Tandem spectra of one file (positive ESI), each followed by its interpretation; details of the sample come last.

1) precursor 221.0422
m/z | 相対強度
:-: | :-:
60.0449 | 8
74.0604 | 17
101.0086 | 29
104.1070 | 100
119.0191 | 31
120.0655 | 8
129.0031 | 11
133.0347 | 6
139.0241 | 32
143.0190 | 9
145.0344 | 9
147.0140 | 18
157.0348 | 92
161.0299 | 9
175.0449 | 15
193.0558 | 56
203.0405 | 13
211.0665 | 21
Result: Low-mass fragments fit 74.0604 C3H8NO+, 60.0449 C2H6NO+. RT 0.3 min.

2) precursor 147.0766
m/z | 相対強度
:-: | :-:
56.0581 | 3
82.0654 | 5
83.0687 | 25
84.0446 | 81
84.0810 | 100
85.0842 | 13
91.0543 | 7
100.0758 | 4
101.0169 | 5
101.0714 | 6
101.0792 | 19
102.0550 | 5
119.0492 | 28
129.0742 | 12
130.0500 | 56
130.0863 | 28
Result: Precursor loses NH3 to 130.0500. Low-mass fragments fit 130.0500 C5H8NO3+, 101.0714 C4H9N2O+, 84.0810 C5H10N+, 84.0446 C4H6NO+, 82.0654 C5H8N+. RT 0.4 min.

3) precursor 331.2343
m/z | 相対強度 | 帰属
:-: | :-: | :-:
70.0655 | 7 | C4H8N+
72.0811 | 10 | C4H10N+
84.0446 | 4 | 
84.0810 | 82 | C5H10N+
86.0966 | 21 | C5H12N+
101.1075 | 7 | C5H13N2+
116.0707 | 5 | C5H10NO2+
129.1023 | 100 | C6H13N2O+
130.0500 | 11 | C5H8NO3+
143.1180 | 3 | 
144.0657 | 7 | C6H10NO3+
147.0766 | 19 | C5H11N2O3+
157.1337 | 8 | C8H17N2O+
161.0922 | 6 | C6H13N2O3+
197.1649 | 4 | C11H21N2O+
200.1396 | 4 | C9H18N3O2+
203.1393 | 4 | 
331.2372 | 22 | C15H31N4O4+ precursor
Result: [M+H]+ of C15H30N4O4; a weak lead is Lys-Ala-Leu, CC(C)CC(NC(=O)C(C)NC(=O)C(N)CCCCN)C(=O)O or something close to it. Class: Polypeptides. RT 0.4 min.
Candidates for C15H30N4O4 [M+H]+, with the chance of each: 0.30 Lys-Ala-Ile, CCC(C)C(NC(=O)C(C)NC(=O)C(N)CCCCN)C(=O)O; 0.12 Lys-Ala-Leu, CC(C)CC(NC(=O)C(C)NC(=O)C(N)CCCCN)C(=O)O; 0.05 Lys-Ile-Ala, CCC(C)C(NC(=O)C(N)CCCCN)C(=O)NC(C)C(=O)O; 0.53 not listed

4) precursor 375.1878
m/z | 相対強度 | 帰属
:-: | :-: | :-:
70.0655 | 14 | C4H8N+
72.0812 | 71 | C4H10N+
84.0446 | 19 | C4H6NO+
84.0810 | 44 | C5H10N+
86.0966 | 100 | C5H12N+
102.0551 | 20 | C4H8NO2+
129.1024 | 45 | C6H13N2O+
130.0501 | 14 | C5H8NO3+
144.0657 | 27 | C6H10NO3+
147.0766 | 44 | C5H11N2O3+
148.0607 | 20 | C5H10NO4+
161.0923 | 28 | C6H13N2O3+
183.1130 | 22 | C9H15N2O2+
187.1081 | 13 | C8H15N2O3+
197.1283 | 11 | C10H17N2O2+
200.1399 | 30 | C9H18N3O2+
201.1236 | 19 | C9H17N2O3+
228.1351 | 15 | C10H18N3O3+
Result: Ion C15H27N4O7+, likely [M+H]+ of C15H26N4O7; structure open. RT 0.5 min.

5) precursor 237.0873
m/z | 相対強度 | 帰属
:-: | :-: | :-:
94.0653 | 6 | C6H8N+
120.0809 | 100 | C8H10N+
136.0758 | 12 | C8H10NO+
146.0602 | 49 | C9H8NO+ loss of C2H5NO3
150.0553 | 4 | C8H8NO2+ from *C(=O)c1ccccc1NC=O
174.0551 | 10 | C10H8NO2+ loss of CH5NO2
192.0656 | 9 | C10H10NO3+ loss of CH3NO
202.0500 | 4 | 
Result: Likely Formylkynurenine, NC(CC(=O)c1ccccc1NC=O)C(=O)O (C11H12N2O4, [M+H]+). RT 0.5 min.
Candidates for C11H12N2O4 [M+H]+, with the chance of each: 0.80 Formylkynurenine, NC(CC(=O)c1ccccc1NC=O)C(=O)O; 0.05 4-(2-aminophenyl)-2-formamido-4-oxobutanoic acid, Nc1ccccc1C(=O)CC(NC=O)C(=O)O; 0.15 not listed

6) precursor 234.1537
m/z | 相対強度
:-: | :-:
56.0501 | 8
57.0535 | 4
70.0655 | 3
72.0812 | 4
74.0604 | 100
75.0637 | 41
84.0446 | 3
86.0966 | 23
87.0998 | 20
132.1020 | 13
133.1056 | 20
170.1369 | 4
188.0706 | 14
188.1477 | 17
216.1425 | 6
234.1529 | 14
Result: Ion C10H21N2O4+, likely [M+H]+ of C10H20N2O4; structure open. Class: Carboxylic acids and derivatives. The selected precursor is its M+1 isotope peak. RT 0.6 min.

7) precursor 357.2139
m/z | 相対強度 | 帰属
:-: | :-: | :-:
70.0655 | 15 | C4H8N+
84.0445 | 3 | 
84.0810 | 22 | C5H10N+
86.0966 | 87 | C5H12N+
116.0707 | 25 | C5H10NO2+
129.1023 | 100 | C6H13N2O+
131.1180 | 22 | C6H15N2O+
141.1024 | 5 | C7H13N2O+
169.0973 | 4 | C8H13N2O2+
197.1650 | 6 | C11H21N2O+
208.0969 | 5 | C11H14NO3+
224.1760 | 3 | 
225.1237 | 8 | C11H17N2O3+
226.1189 | 4 | 
227.1029 | 3 | 
229.1553 | 6 | C11H21N2O3+
242.1503 | 23 | C11H20N3O3+
242.1868 | 15 | C12H24N3O2+
Result: Ion C16H29N4O5+, likely [M+H]+ of C16H28N4O5; structure open. RT 0.7 min.

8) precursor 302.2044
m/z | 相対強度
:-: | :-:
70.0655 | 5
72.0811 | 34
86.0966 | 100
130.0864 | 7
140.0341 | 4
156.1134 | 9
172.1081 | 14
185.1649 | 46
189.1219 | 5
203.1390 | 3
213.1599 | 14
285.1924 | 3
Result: Low-mass fragments fit 86.0966 C5H12N+, 72.0811 C4H10N+. RT 0.7 min.

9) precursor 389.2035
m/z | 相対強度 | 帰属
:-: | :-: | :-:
72.0811 | 21 | C4H10N+
84.0447 | 13 | C4H6NO+
84.0810 | 20 | C5H10N+
86.0966 | 100 | C5H12N+
102.0550 | 22 | C4H8NO2+
129.1023 | 20 | C6H13N2O+
131.1179 | 13 | C6H15N2O+
144.0656 | 12 | C6H10NO3+
144.1020 | 12 | C7H14NO2+
147.0765 | 39 | C5H11N2O3+
161.1284 | 13 | C7H17N2O2+
162.0762 | 12 | C6H12NO4+
173.1288 | 11 | C8H17N2O2+
183.1130 | 12 | C9H15N2O2+
185.1651 | 10 | C10H21N2O+
197.1284 | 9 | C10H17N2O2+
201.1232 | 14 | C9H17N2O3+
215.1393 | 14 | C10H19N2O3+
Result: [M+H]+ of C16H28N4O7; a weak lead is Leu-Glu-Gln, CC(C)CC(N)C(=O)NC(CCC(=O)O)C(=O)NC(CCC(N)=O)C(=O)O or something close to it. RT 0.7 min.

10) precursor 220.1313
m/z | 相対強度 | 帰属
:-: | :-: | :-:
60.0449 | 3 | 
69.0704 | 5 | C5H9+
84.0810 | 19 | C5H10N+
86.0966 | 3 | 
86.9902 | 3 | 
90.0551 | 17 | C3H8NO2+
106.0625 | 4 | 
121.0842 | 4 | 
134.0965 | 4 | 
146.0602 | 4 | 
150.0527 | 30 | C6H9NNaO2+ loss of C5H10
152.0683 | 100 | C6H11NNaO2+ loss of C5H8
159.0111 | 8 | 
184.0965 | 4 | 
202.1073 | 7 | 
220.1320 | 89 | C11H19NNaO2+ precursor
Result: Tentative composition C11H19NNaO2+. Another ion of the same compound would help confirm this. RT 0.8 min.

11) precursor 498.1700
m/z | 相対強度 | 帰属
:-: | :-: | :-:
70.0655 | 12 | C4H8N+
72.0810 | 5 | C4H10N+
101.9928 | 3 | 
116.0705 | 6 | C5H10NO2+
141.1022 | 5 | C7H13N2O+
156.0768 | 4 | C6H10N3O2+
169.0969 | 5 | C8H13N2O2+
226.0693 | 5 | C8H13NNaO5+
298.0897 | 45 | C11H17NNaO7+
323.1216 | 34 | C13H20N2NaO6+
351.1169 | 8 | C14H20N2NaO7+
369.1268 | 53 | C14H22N2NaO8+
498.1694 | 100 | C19H29N3NaO11+ precursor
Result: Likely (anNAM)-Ae, CC(=O)NC1C2OCC(O2)C(O)C1OC(C)C(=O)NC(C)C(=O)NC(CCC(=O)O)C(=O)O or a close isomer (C19H29N3O11, [M+Na]+). Class: Carboxylic acids and derivatives. RT 1.1 min.
Candidates for C19H29N3O11 [M+Na]+, with the chance of each: 0.84 (anNAM)-Ae, CC(=O)NC1C2OCC(O2)C(O)C1OC(C)C(=O)NC(C)C(=O)NC(CCC(=O)O)C(=O)O; 0.16 not listed

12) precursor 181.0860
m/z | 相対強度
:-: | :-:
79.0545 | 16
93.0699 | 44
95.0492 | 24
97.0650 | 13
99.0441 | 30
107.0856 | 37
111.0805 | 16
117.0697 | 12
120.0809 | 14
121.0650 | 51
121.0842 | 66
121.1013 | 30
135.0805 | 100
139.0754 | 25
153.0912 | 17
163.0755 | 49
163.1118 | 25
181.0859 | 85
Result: Precursor loses H2O to 163.0755, CH2O2 to 135.0805, C2H4O2 to 121.0650, C2H2O3 to 107.0856. Low-mass fragments fit 153.0912 C9H13O2+, 135.0805 C9H11O+, 121.0650 C8H9O+, 120.0809 C8H10N+, 117.0697 C9H9+, 111.0805 C7H11O+, 107.0856 C8H11+, 99.0441 C5H7O2+, 97.0650 C6H9O+, 95.0492 C6H7O+, 93.0699 C7H9+, 79.0545 C6H7+. RT 1.3 min.

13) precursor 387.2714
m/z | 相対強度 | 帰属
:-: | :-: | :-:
60.0562 | 12 | 
70.0655 | 51 | C4H8N+
72.0811 | 12 | C4H10N+
86.0967 | 14 | C5H12N+
112.0870 | 16 | C5H10N3+
115.0868 | 6 | C5H11N2O+
116.0706 | 11 | C5H10NO2+
140.0816 | 6 | C6H10N3O+
157.1085 | 12 | C6H13N4O+
169.1339 | 12 | C9H17N2O+
183.1488 | 5 | C10H19N2O+
211.1558 | 21 | C10H19N4O+
225.1709 | 12 | C11H21N4O+
257.1616 | 7 | C11H21N4O3+
274.1874 | 17 | C11H24N5O3+
288.2042 | 9 | 
370.2458 | 10 | C17H32N5O4+ loss of NH3
387.2716 | 100 | C17H35N6O4+ precursor
Result: Ion C17H35N6O4+, likely [M+H]+ of C17H34N6O4; structure open. Class: Polypeptides. RT 1.3 min.
Candidates for C17H34N6O4 [M+H]+, with the chance of each: 0.17 Arg-Val-Ile, CCC(C)C(NC(=O)C(NC(=O)C(N)CCCN=C(N)N)C(C)C)C(=O)O; 0.09 Arg-Val-Leu, CC(C)CC(NC(=O)C(NC(=O)C(N)CCCN=C(N)N)C(C)C)C(=O)O; 0.74 not listed

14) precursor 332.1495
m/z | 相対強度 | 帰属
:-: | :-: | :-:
72.0811 | 28 | C4H10N+
84.0810 | 3 | C5H10N+
86.0966 | 73 | C5H12N+
102.0552 | 4 | C4H8NO2+
103.0543 | 12 | C8H7+
107.0492 | 8 | C7H7O+
131.0493 | 11 | C9H7O+
132.1020 | 5 | C6H14NO2+
134.0812 | 4 | C5H12NO3+
148.0606 | 5 | C5H10NO4+
157.1338 | 26 | 
171.1494 | 6 | 
184.0969 | 19 | C9H14NO3+
185.1284 | 7 | 
185.1649 | 18 | 
213.1597 | 6 | 
271.1198 | 4 | 
332.1495 | 100 | C18H22NO5+ precursor
Result: Tentative composition C18H22NO5+. Another ion of the same compound would help confirm this. RT 1.3 min.

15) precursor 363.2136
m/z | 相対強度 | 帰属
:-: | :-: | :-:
72.0811 | 25 | C4H10N+
84.0810 | 9 | C5H10N+
86.0967 | 9 | C5H12N+
150.0916 | 50 | C9H12NO+
152.1068 | 13 | C9H14NO+
168.1020 | 10 | C9H14NO2+
186.1126 | 55 | C9H16NO3+
188.1476 | 6 | 
204.1230 | 6 | C9H18NO4+
210.1129 | 7 | 
231.1708 | 7 | C11H23N2O3+
232.1180 | 6 | C10H18NO5+
241.1552 | 7 | C12H21N2O3+
246.1335 | 9 | C11H20NO5+
263.1757 | 8 | C15H23N2O2+
281.1863 | 7 | C15H25N2O3+ loss of CH6O4
309.1811 | 100 | C16H25N2O4+ loss of 3 H2O
345.2027 | 12 | C16H29N2O6+ loss of H2O
Result: Ion C16H31N2O7+, likely [M+H]+ of C16H30N2O7; structure open. RT 1.5 min.

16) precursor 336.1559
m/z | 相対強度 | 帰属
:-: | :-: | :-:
70.0655 | 14 | C4H8N+
72.0811 | 97 | C4H10N+
94.0652 | 11 | C6H8N+
120.0809 | 100 | C8H10N+
130.0864 | 26 | C6H12NO2+
136.0758 | 16 | C8H10NO+
146.0601 | 13 | C9H8NO+
164.0708 | 7 | C9H10NO2+
172.1082 | 46 | C7H14N3O2+
174.0552 | 19 | C10H8NO2+
190.0976 | 30 | C10H12N3O+
192.0656 | 30 | C10H10NO3+
202.0500 | 21 | C11H8NO3+
209.0924 | 13 | C10H13N2O3+
220.0607 | 24 | C11H10NO4+
237.0872 | 43 | C11H13N2O4+ loss of C5H9NO
319.1773 | 12 | 
336.1573 | 17 | C16H22N3O5+ precursor
Result: Tentative composition C16H22N3O5+. RT 1.5 min.

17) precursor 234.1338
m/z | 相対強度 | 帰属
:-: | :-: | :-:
72.0448 | 8 | C3H6NO+
85.0651 | 4 | 
87.0441 | 4 | C4H7O2+
88.0395 | 8 | C3H6NO2+
90.0551 | 4 | 
103.0755 | 5 | C5H11O2+
104.0707 | 100 | C4H10NO2+
116.0343 | 3 | 
124.0759 | 6 | C7H10NO+
130.0500 | 7 | C5H8NO3+
142.0862 | 3 | 
184.0970 | 9 | C9H14NO3+ loss of CH6O2
188.1069 | 11 | 
198.1124 | 4 | 
202.1073 | 9 | C9H16NO4+ loss of CH4O
216.0294 | 8 | 
216.1235 | 11 | C10H18NO4+ loss of H2O
234.1332 | 6 | C10H20NO5+ precursor
Result: Tentatively Methyl pantothenate, COC(=O)CCNC(=O)C(O)C(C)(C)CO (C10H19NO5, [M+H]+). Class: Carboxylic acids and derivatives. RT 1.5 min.
Candidates for C10H19NO5 [M+H]+, with the chance of each: 0.63 Methyl pantothenate, COC(=O)CCNC(=O)C(O)C(C)(C)CO; 0.37 not listed

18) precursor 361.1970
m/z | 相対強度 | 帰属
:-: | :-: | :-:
70.0655 | 5 | C4H8N+
86.0967 | 15 | C5H12N+
108.0442 | 6 | C6H6NO+
116.0708 | 13 | C5H10NO2+
136.0394 | 34 | C7H6NO2+
140.0166 | 7 | 
164.1071 | 13 | C10H14NO+
182.1177 | 8 | C10H16NO2+
194.0816 | 4 | C10H12NO3+
200.1280 | 100 | C10H18NO3+
211.0714 | 12 | 
218.1389 | 14 | C10H20NO4+
229.1546 | 10 | C11H21N2O3+
243.0441 | 4 | 
307.1655 | 37 | C16H23N2O4+ loss of 3 H2O
325.1760 | 19 | C16H25N2O5+ loss of 2 H2O
343.1870 | 19 | C16H27N2O6+ loss of H2O
361.1964 | 4 | C16H29N2O7+ precursor
Result: Ion C16H29N2O7+, likely [M+H]+ of C16H28N2O7; structure open. Class: Carboxylic acids and derivatives. RT 1.5 min.

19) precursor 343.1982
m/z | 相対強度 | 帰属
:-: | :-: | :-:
70.0655 | 27 | C4H8N+
72.0812 | 5 | C4H10N+
84.0810 | 7 | C5H10N+
86.0966 | 77 | C5H12N+
87.0556 | 5 | C3H7N2O+
116.0707 | 84 | C5H10NO2+
127.0872 | 7 | C6H11N2O+
138.0915 | 6 | C8H12NO+
141.1025 | 10 | C7H13N2O+
143.1178 | 13 | C7H15N2O+
155.1180 | 28 | C8H15N2O+
164.1071 | 10 | C10H14NO+
173.0921 | 34 | C7H13N2O3+
183.1129 | 29 | C9H15N2O2+
200.1413 | 100 | 
228.1348 | 22 | C10H18N3O3+
307.1655 | 11 | 
325.1595 | 6 | 
Result: [M+H]+ of C15H26N4O5; a weak lead is Asn-Leu-Pro, CC(C)CC(NC(=O)C(N)CC(N)=O)C(=O)N1CCCC1C(=O)O or something close to it. Class: Carboxylic acids and derivatives. RT 1.6 min.
Candidates for C15H26N4O5 [M+H]+, with the chance of each: 0.27 Asn-Ile-Pro, CCC(C)C(NC(=O)C(N)CC(N)=O)C(=O)N1CCCC1C(=O)O; 0.09 Asn-Leu-Pro, CC(C)CC(NC(=O)C(N)CC(N)=O)C(=O)N1CCCC1C(=O)O; 0.64 not listed

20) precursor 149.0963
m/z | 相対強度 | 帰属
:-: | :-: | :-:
55.0184 | 6 | C3H3O+ loss of C7H10
65.0390 | 9 | C5H5+ loss of C5H8O
79.0545 | 16 | C6H7+ loss of C4H6O
91.0543 | 20 | C7H7+ loss of C3H6O
93.0336 | 7 | C6H5O+ loss of C4H8
93.0700 | 36 | C7H9+ loss of C3H4O
103.0543 | 5 | C8H7+ loss of C2H6O
105.0336 | 34 | C7H5O+ loss of C3H8
105.0700 | 17 | C8H9+ loss of C2H4O
107.0491 | 5 | C7H7O+ loss of C3H6
107.0856 | 31 | C8H11+ loss of C2H2O
121.0284 | 44 | 
121.0395 | 8 | 
121.0649 | 32 | C8H9O+ loss of C2H4
121.1012 | 23 | 
125.9609 | 5 | 
131.0856 | 19 | 
149.0962 | 100 | C10H13O+ precursor
Result: Composition C10H13O+; not identified further. RT 1.6 min.

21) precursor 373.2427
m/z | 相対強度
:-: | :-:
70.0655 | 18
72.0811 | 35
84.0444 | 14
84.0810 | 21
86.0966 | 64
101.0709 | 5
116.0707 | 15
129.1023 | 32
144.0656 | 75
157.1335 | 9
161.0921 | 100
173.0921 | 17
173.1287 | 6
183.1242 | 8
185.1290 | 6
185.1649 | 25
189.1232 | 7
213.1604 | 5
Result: Low-mass fragments fit 173.1287 C8H17N2O2+, 173.0921 C7H13N2O3+, 161.0921 C6H13N2O3+, 157.1335 C8H17N2O+, 144.0656 C6H10NO3+, 129.1023 C6H13N2O+, 116.0707 C5H10NO2+, 101.0709 C4H9N2O+, 86.0966 C5H12N+, 84.0810 C5H10N+, 84.0444 C4H6NO+, 72.0811 C4H10N+, 70.0655 C4H8N+. RT 1.7 min.

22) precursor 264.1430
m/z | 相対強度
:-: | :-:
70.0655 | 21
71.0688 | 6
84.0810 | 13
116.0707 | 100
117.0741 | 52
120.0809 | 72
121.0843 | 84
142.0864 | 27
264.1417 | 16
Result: Low-mass fragments fit 142.0864 C7H12NO2+, 120.0809 C8H10N+, 116.0707 C5H10NO2+, 84.0810 C5H10N+, 70.0655 C4H8N+. RT 2.0 min.

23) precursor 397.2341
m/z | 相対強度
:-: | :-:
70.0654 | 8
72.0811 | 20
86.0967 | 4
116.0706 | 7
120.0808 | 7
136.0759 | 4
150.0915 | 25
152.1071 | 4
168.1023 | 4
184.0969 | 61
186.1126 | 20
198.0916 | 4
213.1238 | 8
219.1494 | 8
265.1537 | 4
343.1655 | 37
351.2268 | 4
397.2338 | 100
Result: Low-mass fragments fit 168.1023 C9H14NO2+, 152.1071 C9H14NO+, 150.0915 C9H12NO+, 136.0759 C8H10NO+, 120.0808 C8H10N+, 116.0706 C5H10NO2+, 86.0967 C5H12N+, 72.0811 C4H10N+, 70.0654 C4H8N+. RT 2.0 min.

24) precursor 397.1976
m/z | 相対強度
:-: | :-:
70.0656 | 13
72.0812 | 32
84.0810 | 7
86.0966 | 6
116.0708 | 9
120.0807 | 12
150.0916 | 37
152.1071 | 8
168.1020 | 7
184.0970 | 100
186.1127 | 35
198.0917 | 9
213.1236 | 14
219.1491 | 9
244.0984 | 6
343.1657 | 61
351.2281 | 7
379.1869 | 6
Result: Tentative formulas, best first: C19H29N2O7+ (94% of fragment height). The first would be C19H28N2O7 as [M+H]+. Under C19H29N2O7+: assigned ions: 379.1869 C19H27N2O6+, 343.1657 C19H23N2O4+, 219.1491 C13H19N2O+, 213.1236 C10H17N2O3+, 198.0917 C13H12NO+, 186.1127 C9H16NO3+, 184.0970 C9H14NO3+, 168.1020 C9H14NO2+, 152.1071 C9H14NO+, 150.0916 C9H12NO+, 120.0807 C8H10N+, 116.0708 C5H10NO2+, 86.0966 C5H12N+, 84.0810 C5H10N+, 72.0812 C4H10N+, 70.0656 C4H8N+. Precursor loses 3 H2O to 343.1657. RT 2.0 min.

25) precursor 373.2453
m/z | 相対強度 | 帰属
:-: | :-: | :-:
70.0655 | 4 | 
72.0811 | 10 | C4H10N+
84.0810 | 59 | C5H10N+
86.0966 | 80 | C5H12N+
87.0555 | 4 | C3H7N2O+
101.1074 | 6 | C5H13N2+
102.0551 | 12 | C4H8NO2+
129.1023 | 100 | C6H13N2O+
147.0765 | 50 | C5H11N2O3+
171.1492 | 5 | C9H19N2O+
197.1650 | 12 | C11H21N2O+
199.1806 | 20 | C11H23N2O+
224.1759 | 3 | 
227.1759 | 6 | C12H23N2O2+
242.1863 | 7 | C12H24N3O2+
245.1863 | 4 | C12H25N2O3+
260.1613 | 4 | C11H22N3O4+
Result: [M+H]+ of C17H32N4O5; a weak lead is Ile-Ile-Gln, CCC(C)C(N)C(=O)NC(C(=O)NC(CCC(N)=O)C(=O)O)C(C)CC or something close to it. RT 2.0 min.
Candidates for C17H32N4O5 [M+H]+, with the chance of each: 0.08 Ile-Ile-Gln, CCC(C)C(N)C(=O)NC(C(=O)NC(CCC(N)=O)C(=O)O)C(C)CC; 0.05 Ile-Leu-Gln, CCC(C)C(N)C(=O)NC(CC(C)C)C(=O)NC(CCC(N)=O)C(=O)O; 0.04 Leu-Ile-Gln, CCC(C)C(NC(=O)C(N)CC(C)C)C(=O)NC(CCC(N)=O)C(=O)O; 0.04 Leu-Leu-Gln, CC(C)CC(N)C(=O)NC(CC(C)C)C(=O)NC(CCC(N)=O)C(=O)O; 0.79 not listed

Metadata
Source given for the study: environmental samples
Acquired on: Q Exactive
This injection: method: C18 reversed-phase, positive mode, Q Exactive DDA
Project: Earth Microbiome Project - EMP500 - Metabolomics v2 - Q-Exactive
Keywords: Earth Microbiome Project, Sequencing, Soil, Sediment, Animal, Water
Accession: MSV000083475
